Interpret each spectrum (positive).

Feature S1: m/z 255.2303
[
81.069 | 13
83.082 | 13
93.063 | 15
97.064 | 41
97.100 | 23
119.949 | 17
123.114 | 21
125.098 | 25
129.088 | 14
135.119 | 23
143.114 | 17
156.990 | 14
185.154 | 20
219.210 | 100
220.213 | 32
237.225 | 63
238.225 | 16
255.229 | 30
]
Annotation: Losses from the precursor: 2 H2O to 219.210. Assigned ions: 219.210 C16H27+, 185.154 C11H21O2+, 97.100 C7H13+, 97.064 C6H9O+, 81.069 C6H9+. Ion formula probably C16H31O2+. Some main peaks are unassigned, so the spectrum may be mixed. Retention time: 310 s.

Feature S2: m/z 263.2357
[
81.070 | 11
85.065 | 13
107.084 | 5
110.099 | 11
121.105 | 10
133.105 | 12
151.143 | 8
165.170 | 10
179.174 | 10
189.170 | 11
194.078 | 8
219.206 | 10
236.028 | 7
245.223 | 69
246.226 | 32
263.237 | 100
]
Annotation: Losses from the precursor: H2O to 245.223. Ion formula probably C18H31O+. Possibly formed in the source. Retention time: 316 s.

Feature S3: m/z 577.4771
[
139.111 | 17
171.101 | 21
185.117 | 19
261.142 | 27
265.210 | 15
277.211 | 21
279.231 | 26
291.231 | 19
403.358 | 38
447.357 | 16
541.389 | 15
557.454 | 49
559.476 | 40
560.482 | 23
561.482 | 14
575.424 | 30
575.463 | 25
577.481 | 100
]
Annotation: Ion formula probably C36H65O5+. This scan alone may not settle the call. Retention time: 349 s.

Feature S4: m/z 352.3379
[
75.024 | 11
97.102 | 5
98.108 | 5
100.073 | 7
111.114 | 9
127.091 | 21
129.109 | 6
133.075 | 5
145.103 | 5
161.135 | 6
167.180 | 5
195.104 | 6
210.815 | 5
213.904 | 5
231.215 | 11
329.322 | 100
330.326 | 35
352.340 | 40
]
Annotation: Fragments with one fitting formula: 111.114 C8H15+. No formula scored well. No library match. Retention time: 405 s.

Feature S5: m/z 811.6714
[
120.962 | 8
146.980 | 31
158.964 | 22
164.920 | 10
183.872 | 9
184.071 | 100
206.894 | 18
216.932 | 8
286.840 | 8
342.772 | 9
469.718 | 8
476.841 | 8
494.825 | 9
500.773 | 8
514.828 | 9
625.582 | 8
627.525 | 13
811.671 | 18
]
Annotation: Likely formula C47H91N2O6P ([M+H]+, ion C47H92N2O6P+). Retention time: 446 s.

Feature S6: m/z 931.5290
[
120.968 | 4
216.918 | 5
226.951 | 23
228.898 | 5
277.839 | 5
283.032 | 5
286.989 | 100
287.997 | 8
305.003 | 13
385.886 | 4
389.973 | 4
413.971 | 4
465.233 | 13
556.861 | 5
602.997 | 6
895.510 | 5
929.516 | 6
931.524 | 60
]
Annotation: A weak lead: PI 40:7, C49H81O13P, [M+Na]+. Retention time: 450 s.

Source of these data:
Organism or sample type: Homo sapiens
Instrument: maXis
Study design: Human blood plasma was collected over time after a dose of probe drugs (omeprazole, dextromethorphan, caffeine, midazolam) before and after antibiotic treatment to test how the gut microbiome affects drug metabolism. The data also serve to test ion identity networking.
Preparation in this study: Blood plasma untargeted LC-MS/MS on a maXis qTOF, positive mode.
Method: LC-MS/MS positive mode maXis
Clinical group: after antibiotics
Time: 120 min after dosing
Treatment: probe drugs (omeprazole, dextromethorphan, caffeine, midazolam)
Material: blood plasma
Study: INN - Drug Metabolism Blood
